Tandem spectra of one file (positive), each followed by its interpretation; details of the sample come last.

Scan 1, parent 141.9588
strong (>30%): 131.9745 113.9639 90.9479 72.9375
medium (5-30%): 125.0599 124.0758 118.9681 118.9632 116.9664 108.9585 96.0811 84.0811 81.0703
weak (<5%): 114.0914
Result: Likely inorganic or metal-containing ion. Confidence 0.80. Eluted at 3.1 min.

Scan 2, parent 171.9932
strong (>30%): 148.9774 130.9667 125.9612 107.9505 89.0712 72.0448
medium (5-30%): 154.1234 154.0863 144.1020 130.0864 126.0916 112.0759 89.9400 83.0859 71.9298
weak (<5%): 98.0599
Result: Reads as iron adduct ion (FeC4H8N2O2+). Confidence 0.90. Eluted at 3.1 min.

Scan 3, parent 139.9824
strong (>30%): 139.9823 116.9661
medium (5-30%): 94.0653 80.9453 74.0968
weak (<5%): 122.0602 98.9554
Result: Likely inorganic or metal-containing ion. This scan alone may not settle the call. Confidence 0.78. Eluted at 3.1 min.

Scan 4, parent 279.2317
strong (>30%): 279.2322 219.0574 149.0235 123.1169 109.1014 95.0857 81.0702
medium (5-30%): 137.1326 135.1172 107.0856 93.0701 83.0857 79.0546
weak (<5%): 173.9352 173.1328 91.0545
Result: Composition C18H31O2+; not identified further. Likely class: Fatty Acyls. Confidence 1.00. Eluted at 3.2 min.

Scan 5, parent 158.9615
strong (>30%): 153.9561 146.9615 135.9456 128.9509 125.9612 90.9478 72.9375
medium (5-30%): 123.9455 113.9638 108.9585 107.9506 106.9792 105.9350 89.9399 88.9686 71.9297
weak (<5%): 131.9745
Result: Likely inorganic or metal-containing ion. Confidence 0.80. Eluted at 3.2 min.

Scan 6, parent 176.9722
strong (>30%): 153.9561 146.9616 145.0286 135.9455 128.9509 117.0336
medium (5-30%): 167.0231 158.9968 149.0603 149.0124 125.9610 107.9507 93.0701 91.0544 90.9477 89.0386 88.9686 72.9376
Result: Reads as iron adduct ion (FeC4H6N2ONa+). Confidence 0.93. Eluted at 3.2 min.

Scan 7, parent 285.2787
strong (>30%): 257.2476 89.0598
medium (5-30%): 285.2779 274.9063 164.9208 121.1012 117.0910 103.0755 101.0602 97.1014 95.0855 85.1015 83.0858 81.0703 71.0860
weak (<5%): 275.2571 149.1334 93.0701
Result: Losses from the precursor: C2H4 to 257.2476. Assigned ions: 257.2476 C16H33O2+, 85.1015 C6H13+, 71.0860 C5H11+. [M+H]+ of C18H36O2; probably ethyl hexadecanoate, CCCCCCCCCCCCCCCC(=O)OCC or a near isomer. Likely class: Fatty Acyls. Confidence 0.72. Eluted at 3.2 min.
Ranked candidates for C18H36O2 [M+H]+: ethyl hexadecanoate, CCCCCCCCCCCCCCCC(=O)OCC (0.72); none of these (0.28)

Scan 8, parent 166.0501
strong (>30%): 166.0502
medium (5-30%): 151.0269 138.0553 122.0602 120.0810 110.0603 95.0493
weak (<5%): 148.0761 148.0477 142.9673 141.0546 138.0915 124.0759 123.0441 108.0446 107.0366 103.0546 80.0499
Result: Losses from the precursor: CO to 138.0553, HNCO to 123.0441, CO2 to 122.0602. Assigned ions: 138.0553 C7H8NO2+, 110.0603 C6H8NO+, 95.0493 C6H7O+. C8H8NO3+; most likely C8H7NO3 as [M+H]+. No structure assigned. Confidence 0.88. Eluted at 3.3 min.
Ranked candidates for C8H7NO3 [M+H]+: Coixol, COc1ccc2nc(O)oc2c1 (0.46); 5-methoxy-3H-1,3-benzoxazol-2-one, COc1ccc2oc(=O)[nH]c2c1 (0.11); none of these (0.43)

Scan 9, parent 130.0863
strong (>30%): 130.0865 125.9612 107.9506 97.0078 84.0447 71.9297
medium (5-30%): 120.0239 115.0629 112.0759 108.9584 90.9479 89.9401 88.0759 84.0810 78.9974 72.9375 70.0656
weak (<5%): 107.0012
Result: Losses from the precursor: CH2O2 to 84.0810, C2H6O to 84.0447. Assigned ions: 84.0810 C5H10N+, 84.0447 C4H6NO+. C6H12NO2+; most likely C6H11NO2 as [M+H]+. No structure assigned. Much of the strong signal is not assigned to this ion. Eluted at 3.3 min.

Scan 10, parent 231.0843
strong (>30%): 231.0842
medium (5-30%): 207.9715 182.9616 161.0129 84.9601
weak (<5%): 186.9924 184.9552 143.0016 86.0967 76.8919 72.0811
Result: Fragments with one fitting formula: 72.0811 C4H10N+. No formula scored well. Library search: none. Eluted at 3.5 min.

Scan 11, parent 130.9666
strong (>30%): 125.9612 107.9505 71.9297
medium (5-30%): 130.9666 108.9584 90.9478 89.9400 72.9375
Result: Likely inorganic or metal-containing ion. Confidence 0.80. Eluted at 3.5 min.

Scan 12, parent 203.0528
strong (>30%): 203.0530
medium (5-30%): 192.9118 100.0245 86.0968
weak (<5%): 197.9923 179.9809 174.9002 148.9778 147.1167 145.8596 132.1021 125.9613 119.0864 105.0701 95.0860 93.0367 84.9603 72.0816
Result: Fragments with one fitting formula: 105.0701 C8H9+. No formula scored well. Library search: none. Eluted at 3.5 min.

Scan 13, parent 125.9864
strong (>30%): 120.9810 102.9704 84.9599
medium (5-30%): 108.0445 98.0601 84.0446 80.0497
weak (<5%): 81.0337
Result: Reads as calcium adduct ion (CaC3H4NO2+). Confidence 0.65. Eluted at 3.5 min.

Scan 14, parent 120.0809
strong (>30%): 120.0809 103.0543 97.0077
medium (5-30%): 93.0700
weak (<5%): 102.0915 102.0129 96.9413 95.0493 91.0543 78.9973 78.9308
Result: Losses from the precursor: NH3 to 103.0543, HCN to 93.0700. Main product ions: 103.0543 C8H7+, 93.0700 C7H9+. Composition C8H10N+; not identified further. Confidence 1.00. Eluted at 3.5 min.

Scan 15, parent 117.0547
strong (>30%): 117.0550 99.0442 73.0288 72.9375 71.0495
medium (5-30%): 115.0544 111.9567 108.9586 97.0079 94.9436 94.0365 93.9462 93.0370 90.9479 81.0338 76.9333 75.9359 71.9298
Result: Losses from the precursor: H2O to 99.0442, 2 H2O to 81.0338, CH2O2 to 71.0495. Assigned ions: 99.0442 C5H7O2+, 71.0495 C4H7O+. C5H9O3+; most likely C5H8O3 as [M+H]+. No structure assigned. Eluted at 3.5 min.

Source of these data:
Organism: Solanum lycopersicum
Mass spectrometer: Q Exactive
Study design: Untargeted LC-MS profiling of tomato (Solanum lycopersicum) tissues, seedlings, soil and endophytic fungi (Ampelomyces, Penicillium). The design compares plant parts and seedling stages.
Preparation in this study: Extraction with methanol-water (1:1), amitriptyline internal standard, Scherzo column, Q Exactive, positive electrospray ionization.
Material: Surface
Method: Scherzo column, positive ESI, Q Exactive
Extract: moist swab (50% ethanol)
Dataset: Tomato Endophyte Positive Mode
Tags: Tomato, Endophyte
Repository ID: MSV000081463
